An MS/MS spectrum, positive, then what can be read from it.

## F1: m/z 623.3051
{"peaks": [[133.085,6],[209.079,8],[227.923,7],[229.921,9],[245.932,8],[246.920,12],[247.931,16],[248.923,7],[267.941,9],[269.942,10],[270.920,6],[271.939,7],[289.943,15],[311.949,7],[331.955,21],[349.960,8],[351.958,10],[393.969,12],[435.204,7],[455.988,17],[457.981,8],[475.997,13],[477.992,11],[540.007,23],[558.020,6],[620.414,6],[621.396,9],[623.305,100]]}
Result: Tentative composition C30H48NaO12+. A better scan would help confirm this. Retention time: 311 s.

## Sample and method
Organism or sample type: Homo sapiens
Instrument: maXis
Study design: Skin swabs from people with psoriasis and healthy volunteers were sampled at several body sites (leg, arm, back, hand) to map skin molecules. The design compares psoriasis with healthy skin and includes swab blanks, buffer blanks and QC mixes.
Preparation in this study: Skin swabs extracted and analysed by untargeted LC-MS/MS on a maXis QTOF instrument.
Clinical group: psoriasis
Material: skin swab
Project: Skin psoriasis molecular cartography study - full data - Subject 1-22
